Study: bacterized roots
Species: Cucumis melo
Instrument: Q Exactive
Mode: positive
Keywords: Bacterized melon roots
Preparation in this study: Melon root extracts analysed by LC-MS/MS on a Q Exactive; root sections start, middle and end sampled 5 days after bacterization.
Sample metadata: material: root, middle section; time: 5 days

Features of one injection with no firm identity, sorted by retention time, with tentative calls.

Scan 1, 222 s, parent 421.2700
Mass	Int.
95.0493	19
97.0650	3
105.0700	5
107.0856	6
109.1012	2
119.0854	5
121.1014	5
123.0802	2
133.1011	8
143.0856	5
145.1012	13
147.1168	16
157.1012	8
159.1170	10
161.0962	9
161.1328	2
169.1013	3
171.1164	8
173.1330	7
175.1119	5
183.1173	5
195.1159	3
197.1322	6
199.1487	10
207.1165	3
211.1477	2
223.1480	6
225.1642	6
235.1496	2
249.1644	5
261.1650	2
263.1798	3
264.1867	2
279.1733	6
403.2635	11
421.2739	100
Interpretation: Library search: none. No formula scored well. Small ions: 173.1330 C13H17+, 171.1164 C13H15+, 169.1013 C13H13+, 161.1328 C12H17+, 159.1170 C12H15+, 157.1012 C12H13+, 147.1168 C11H15+, 145.1012 C11H13+, 143.0856 C11H11+, 133.1011 C10H13+, 121.1014 C9H13+, 119.0854 C9H11+, 109.1012 C8H13+, 107.0856 C8H11+, 105.0700 C8H9+, 97.0650 C6H9O+, 95.0493 C6H7O+.

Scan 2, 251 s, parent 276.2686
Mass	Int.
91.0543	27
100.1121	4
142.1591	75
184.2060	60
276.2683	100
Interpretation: Tentatively Benzyl-tributylammonium, CCCC[N+](CCCC)(CCCC)Cc1ccccc1 (C19H34N, [M]+). Likely class: Benzene and substituted derivatives. Confidence 0.59.
Chance of each structure for C19H34N [M]+: Benzyl-tributylammonium, CCCC[N+](CCCC)(CCCC)Cc1ccccc1 0.59; other 0.41
Fragment ions: 276.2683: precursor; 184.2060: C12H26N+ (loss of C7H8); 142.1591: C9H20N+; 100.1121: C6H14N+; 91.0543: C7H7+

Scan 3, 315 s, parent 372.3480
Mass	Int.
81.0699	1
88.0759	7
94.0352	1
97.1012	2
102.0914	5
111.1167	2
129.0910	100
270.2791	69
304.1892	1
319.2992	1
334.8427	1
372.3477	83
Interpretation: Ion formula probably C22H46NO3+. Confidence 0.78.
Fragment ions: 372.3477: precursor; 270.2791: C17H36NO+; 129.0910: C7H13O2+; 102.0914: C5H12NO+; 88.0759: C4H10NO+

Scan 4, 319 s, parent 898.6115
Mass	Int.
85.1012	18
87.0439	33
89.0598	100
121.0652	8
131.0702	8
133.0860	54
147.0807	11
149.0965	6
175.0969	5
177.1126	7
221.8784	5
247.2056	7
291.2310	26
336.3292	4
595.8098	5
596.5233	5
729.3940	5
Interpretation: [M+NH4]+ of C45H84O16; a weak lead is CCCCCCCCCc1ccc(OCCOCCOCCOCCOCCOCCOCCOCCOCCOCCOCCOCCOCCOCCOCCO)cc1 or something close to it. Confidence 0.52.
Chance of each structure for C45H84O16 [M+NH4]+: CCCCCCCCCc1ccc(OCCOCCOCCOCCOCCOCCOCCOCCOCCOCCOCCOCCOCCOCCOCCO)cc1 0.39; CCC(C)CCC(CC)c1ccc(OCCOCCOCCOCCOCCOCCOCCOCCOCCOCCOCCOCCOCCOCCOCCO)cc1 0.04; other 0.57
Fragment ions: 596.5233: C36H70NO5+; 291.2310: C19H31O2+; 247.2056: C17H27O+; 177.1126: C8H17O4+; 175.0969: C8H15O4+; 149.0965: C10H13O+; 147.0807: C10H11O+; 133.0860: C6H13O3+; 131.0702: C6H11O3+; 121.0652: C8H9O+; 89.0598: C4H9O2+; 87.0439: C4H7O2+; 85.1012: C6H13+

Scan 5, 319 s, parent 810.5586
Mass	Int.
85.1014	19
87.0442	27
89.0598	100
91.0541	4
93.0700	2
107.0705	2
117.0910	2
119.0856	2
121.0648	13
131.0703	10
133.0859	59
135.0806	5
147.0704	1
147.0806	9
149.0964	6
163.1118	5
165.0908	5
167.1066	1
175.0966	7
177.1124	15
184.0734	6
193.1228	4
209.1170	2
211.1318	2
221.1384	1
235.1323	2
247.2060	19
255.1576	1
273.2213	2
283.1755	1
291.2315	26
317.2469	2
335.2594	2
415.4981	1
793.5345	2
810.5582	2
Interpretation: [M+NH4]+ of C41H76O14; a weak lead is CCCCCCCCCc1ccc(OCCOCCOCCOCCOCCOCCOCCOCCOCCOCCOCCOCCOCCO)cc1 or something close to it. Likely class: Phenol ethers. Confidence 0.52.
Chance of each structure for C41H76O14 [M+NH4]+: CCCCCCCCCc1ccc(OCCOCCOCCOCCOCCOCCOCCOCCOCCOCCOCCOCCOCCO)cc1 0.23; CCCCCCC(C)(C)c1ccc(OCCOCCOCCOCCOCCOCCOCCOCCOCCOCCOCCOCCOCCO)cc1 0.05; CCC(C)CCC(CC)c1ccc(OCCOCCOCCOCCOCCOCCOCCOCCOCCOCCOCCOCCOCCO)cc1 0.05; CCCCCC(C)(CC)c1ccc(OCCOCCOCCOCCOCCOCCOCCOCCOCCOCCOCCOCCOCCO)cc1 0.03; other 0.64
Fragment ions: 810.5582: precursor; 291.2315: C19H31O2+; 247.2060: C17H27O+; 177.1124: C8H17O4+; 175.0966: C8H15O4+; 165.0908: C10H13O2+; 163.1118: C11H15O+; 149.0964: C10H13O+; 147.0806: C10H11O+; 135.0806: C9H11O+; 133.0859: C6H13O3+; 131.0703: C6H11O3+; 121.0648: C8H9O+; 89.0598: C4H9O2+; 87.0442: C4H7O2+; 85.1014: C6H13+

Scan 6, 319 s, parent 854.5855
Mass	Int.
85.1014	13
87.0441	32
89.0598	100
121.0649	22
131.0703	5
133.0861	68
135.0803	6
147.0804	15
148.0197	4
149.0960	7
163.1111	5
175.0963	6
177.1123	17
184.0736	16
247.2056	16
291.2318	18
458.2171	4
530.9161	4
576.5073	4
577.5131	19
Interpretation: Tentatively CCCCCCCCCc1ccc(OCCOCCOCCOCCOCCOCCOCCOCCOCCOCCOCCOCCOCCOCCO)cc1 (C43H80O15, [M+NH4]+). Confidence 0.53.
Chance of each structure for C43H80O15 [M+NH4]+: CCCCCCCCCc1ccc(OCCOCCOCCOCCOCCOCCOCCOCCOCCOCCOCCOCCOCCOCCO)cc1 0.53; CCCCCCC(C)(C)c1ccc(OCCOCCOCCOCCOCCOCCOCCOCCOCCOCCOCCOCCOCCOCCO)cc1 0.05; other 0.42
Fragment ions: 458.2171: C25H32NO7+; 291.2318: C19H31O2+; 247.2056: C17H27O+; 184.0736: C9H12O4+•; 177.1123: C8H17O4+; 175.0963: C8H15O4+; 163.1111: C11H15O+; 149.0960: C10H13O+; 147.0804: C10H11O+; 135.0803: C9H11O+; 133.0861: C6H13O3+; 131.0703: C6H11O3+; 121.0649: C8H9O+; 89.0598: C4H9O2+; 87.0441: C4H7O2+; 85.1014: C6H13+

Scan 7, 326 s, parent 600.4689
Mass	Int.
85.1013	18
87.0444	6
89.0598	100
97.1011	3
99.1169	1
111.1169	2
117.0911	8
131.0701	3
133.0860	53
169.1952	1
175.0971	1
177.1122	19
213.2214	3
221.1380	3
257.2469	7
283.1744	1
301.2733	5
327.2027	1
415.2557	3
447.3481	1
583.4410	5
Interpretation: [M+NH4]+ of C30H62O10; a weak lead is CCCCCCCCCCOCC(C)OCC(C)OCCOCCOCCOCCOCCOCCOCCO or something close to it. Likely class: Organooxygen compounds. Confidence 0.51.
Chance of each structure for C30H62O10 [M+NH4]+: CCCCCCCCCCOCC(C)OCC(C)OCCOCCOCCOCCOCCOCCOCCO 0.51; Polidocanol, CCCCCCCCCCCCOCCOCCOCCOCCOCCOCCOCCOCCOCCO 0.03; other 0.46
Fragment ions: 583.4410: C30H63O10+ (loss of NH3); 301.2733: C18H37O3+; 257.2469: C16H33O2+; 177.1122: C8H17O4+; 133.0860: C6H13O3+; 117.0911: C6H13O2+; 89.0598: C4H9O2+; 87.0444: C4H7O2+; 85.1013: C6H13+

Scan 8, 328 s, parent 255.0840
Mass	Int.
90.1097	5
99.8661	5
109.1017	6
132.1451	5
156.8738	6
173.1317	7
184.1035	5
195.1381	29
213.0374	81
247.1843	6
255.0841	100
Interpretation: Tentatively 2-Isopropylthioxanthone, CC(C)c1ccc2sc3ccccc3c(=O)c2c1 (C16H14OS, [M+H]+). Confidence 0.67.
Chance of each structure for C16H14OS [M+H]+: 2-Isopropylthioxanthone, CC(C)c1ccc2sc3ccccc3c(=O)c2c1 0.67; other 0.33
Fragment ions: 255.0841: precursor; 213.0374: C13H9OS+ (loss of C3H6)

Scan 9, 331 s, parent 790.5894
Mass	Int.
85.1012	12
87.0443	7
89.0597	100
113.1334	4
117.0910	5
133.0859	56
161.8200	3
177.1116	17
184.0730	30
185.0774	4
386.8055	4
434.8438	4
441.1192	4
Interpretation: Ion formula probably C39H84NO14+. Confidence 0.58.
Chance of each structure for C39H80O14 [M+NH4]+: CCCCCCCCCCCCCOCCOCCOCCOCCOCCOCCOCCOCCOCCOCCOCCOCCOCCO 0.47; other 0.53
Fragment ions: 184.0730: C9H12O4+•; 177.1116: C8H17O4+; 133.0859: C6H13O3+; 117.0910: C6H13O2+; 89.0597: C4H9O2+; 87.0443: C4H7O2+; 85.1012: C6H13+

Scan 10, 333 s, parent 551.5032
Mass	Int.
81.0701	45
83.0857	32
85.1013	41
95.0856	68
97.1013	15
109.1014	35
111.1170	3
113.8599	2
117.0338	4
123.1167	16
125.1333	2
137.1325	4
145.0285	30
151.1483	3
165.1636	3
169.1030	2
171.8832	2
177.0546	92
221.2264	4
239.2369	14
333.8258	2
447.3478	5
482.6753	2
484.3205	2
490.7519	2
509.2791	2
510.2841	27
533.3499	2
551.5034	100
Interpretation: Ion formula C35H67O4+; adduct and structure open. Likely class: Glycerolipids. This scan alone may not settle the call. Confidence 0.95.
Fragment ions: 551.5034: precursor; 239.2369: C16H31O+; 221.2264: C16H29+; 137.1325: C10H17+; 123.1167: C9H15+; 117.0338: C8H5O+; 109.1014: C8H13+; 97.1013: C7H13+; 95.0856: C7H11+; 85.1013: C6H13+; 83.0857: C6H11+; 81.0701: C6H9+

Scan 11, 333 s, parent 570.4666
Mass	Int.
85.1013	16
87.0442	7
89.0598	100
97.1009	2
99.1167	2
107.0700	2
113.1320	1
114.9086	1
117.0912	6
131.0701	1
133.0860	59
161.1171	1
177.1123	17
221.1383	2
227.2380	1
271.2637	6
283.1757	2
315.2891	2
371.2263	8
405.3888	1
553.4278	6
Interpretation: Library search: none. No formula scored well. Small ions: 133.0860 C6H13O3+, 117.0912 C6H13O2+, 89.0598 C4H9O2+, 87.0442 C4H7O2+, 85.1013 C6H13+.

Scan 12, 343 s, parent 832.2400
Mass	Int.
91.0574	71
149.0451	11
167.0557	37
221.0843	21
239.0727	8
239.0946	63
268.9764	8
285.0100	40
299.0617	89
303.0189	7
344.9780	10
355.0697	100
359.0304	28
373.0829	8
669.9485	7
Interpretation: Reads as siloxane background ion. Confidence 0.95.

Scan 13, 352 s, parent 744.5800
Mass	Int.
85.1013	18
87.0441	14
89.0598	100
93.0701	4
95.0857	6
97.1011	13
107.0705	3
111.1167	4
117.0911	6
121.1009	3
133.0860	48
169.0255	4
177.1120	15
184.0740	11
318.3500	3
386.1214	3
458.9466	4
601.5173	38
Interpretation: [M+NH4]+ of C38H78O12; a weak lead is CCCCCCCCCCCCCCCCOCCOCCOCCOCCOCCOCCOCCOCCOCCOCCOCCO or something close to it. Likely class: Organooxygen compounds. Confidence 0.60.
Chance of each structure for C38H78O12 [M+NH4]+: CCCCCCCCCCCCCCCCOCCOCCOCCOCCOCCOCCOCCOCCOCCOCCOCCO 0.60; other 0.40
Fragment ions: 184.0740: C9H12O4+•; 177.1120: C8H17O4+; 133.0860: C6H13O3+; 117.0911: C6H13O2+; 97.1011: C7H13+; 95.0857: C7H11+; 89.0598: C4H9O2+; 87.0441: C4H7O2+; 85.1013: C6H13+

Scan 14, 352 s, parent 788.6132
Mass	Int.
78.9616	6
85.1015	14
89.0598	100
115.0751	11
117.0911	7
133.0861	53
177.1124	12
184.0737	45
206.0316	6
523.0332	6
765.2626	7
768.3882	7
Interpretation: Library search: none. No formula scored well. Small ions: 133.0861 C6H13O3+, 117.0911 C6H13O2+, 89.0598 C4H9O2+, 85.1015 C6H13+.

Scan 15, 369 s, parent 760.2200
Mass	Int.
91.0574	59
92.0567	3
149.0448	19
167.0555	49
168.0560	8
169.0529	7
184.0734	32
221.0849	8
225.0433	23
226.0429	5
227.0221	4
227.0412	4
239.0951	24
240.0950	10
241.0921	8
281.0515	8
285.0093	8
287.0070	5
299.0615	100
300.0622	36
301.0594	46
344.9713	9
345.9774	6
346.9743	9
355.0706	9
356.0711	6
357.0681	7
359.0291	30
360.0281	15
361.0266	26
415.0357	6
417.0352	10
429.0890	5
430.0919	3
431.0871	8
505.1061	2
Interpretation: Reads as siloxane background ion. Confidence 0.95.

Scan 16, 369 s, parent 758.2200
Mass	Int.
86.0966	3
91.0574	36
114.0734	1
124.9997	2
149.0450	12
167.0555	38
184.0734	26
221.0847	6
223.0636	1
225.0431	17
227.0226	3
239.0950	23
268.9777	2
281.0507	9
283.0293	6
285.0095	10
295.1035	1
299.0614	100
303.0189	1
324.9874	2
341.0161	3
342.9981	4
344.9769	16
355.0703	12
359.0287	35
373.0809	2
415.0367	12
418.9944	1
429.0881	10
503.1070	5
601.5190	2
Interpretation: Reads as siloxane background ion. Confidence 0.95.
